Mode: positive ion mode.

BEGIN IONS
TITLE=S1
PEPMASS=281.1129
84.9545 15
94.0654 11 C6H8N+ (loss of C7H9NO5)
103.0551 35 C8H7+ (loss of C5H10N2O5)
105.0697 12 C8H9+ (loss of C5H8N2O5)
107.0452 12 C2H7N2O3+ (loss of C11H10O2)
110.0669 11
118.0739 14
119.0445 12 C3H7N2O3+ (loss of C10H10O2)
119.9301 14
119.9998 13
120.0818 100 C8H10N+ (loss of C5H7NO5)
121.0867 12
125.0338 8 C5H5N2O2+ (loss of C8H12O3)
130.0691 11
133.0353 9
135.0444 14 C8H7O2+ (loss of C5H10N2O3)
136.0743 14
140.9544 12
151.9436 13
152.0567 20
153.8041 8
155.9763 10
156.0706 10
172.0766 9 C11H10NO+ (loss of C2H7NO4)
172.9381 10
172.9983 9
174.0903 15 C11H12NO+ (loss of C2H5NO4)
175.0699 10
175.1515 9
178.1289 13
213.0822 9
219.1165 10
220.1120 13
221.2164 10
235.1293 11
279.1609 8
END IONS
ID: [M+H]+ of C13H16N2O5; a weak lead is Asp-Phe, NC(CC(=O)O)C(=O)NC(Cc1ccccc1)C(=O)O or something close to it. Likely class: Carboxylic acids and derivatives. (p = 0.63). It comes off at 1.1 min.
Structure candidates for C13H16N2O5 [M+H]+, most likely first: H-phe-asp-oh, NC(Cc1ccccc1)C(=O)NC(CC(=O)O)C(=O)O: 0.30; Asp-Phe, NC(CC(=O)O)C(=O)NC(Cc1ccccc1)C(=O)O: 0.10; none of these: 0.60

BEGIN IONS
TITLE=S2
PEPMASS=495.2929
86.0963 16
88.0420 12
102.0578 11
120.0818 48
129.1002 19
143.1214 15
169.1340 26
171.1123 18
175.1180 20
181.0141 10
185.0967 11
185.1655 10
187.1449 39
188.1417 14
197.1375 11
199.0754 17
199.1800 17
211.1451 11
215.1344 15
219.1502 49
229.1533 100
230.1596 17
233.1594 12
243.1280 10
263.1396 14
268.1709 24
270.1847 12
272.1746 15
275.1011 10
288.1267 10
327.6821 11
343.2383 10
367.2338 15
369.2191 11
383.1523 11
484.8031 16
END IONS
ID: By mass alone: 169.1340 C9H17N2O+, 86.0963 C5H12N+. Often a marker: 86.0963 (leucine or isoleucine immonium); isomers are possible. No confident formula. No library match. It comes off at 3.9 min.

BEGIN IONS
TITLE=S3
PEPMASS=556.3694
96.8719 9
114.0926 8
120.0797 12
132.1047 15
136.0790 9
187.1106 9
215.1378 54
215.1708 8
216.1445 12 C8H18N5O2+
229.0907 9
229.1548 100 C11H21N2O3+
230.1226 8
230.1565 11
243.1344 12 C11H19N2O4+
244.0909 15
244.1327 8 C15H18NO2+
248.1245 13 C9H18N3O5+
279.1312 8
279.1677 13
298.1421 12
310.1801 9
326.1753 8
328.1855 20 C15H26N3O5+
328.2215 9 C16H30N3O4+
332.1733 10
342.2379 13 C17H32N3O4+
352.1259 8
352.6894 8
355.2213 8
358.1844 8
382.2302 8 C14H32N5O7+ (loss of C13H18)
439.2499 8
442.2254 9
467.4604 8
541.6934 9
556.3637 10
END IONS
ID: Best ion formula, uncertain: C27H50N5O7+. (p = 0.79). It comes off at 4.0 min.

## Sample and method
Sample origin: Mus musculus
Acquired on: maXis
Sample: sex: female; extract: ethanol-water (9:1); method: extraction ethanol-water (9:1); C18 positive ESI; health: healthy; genotype: specific pathogen free
Study: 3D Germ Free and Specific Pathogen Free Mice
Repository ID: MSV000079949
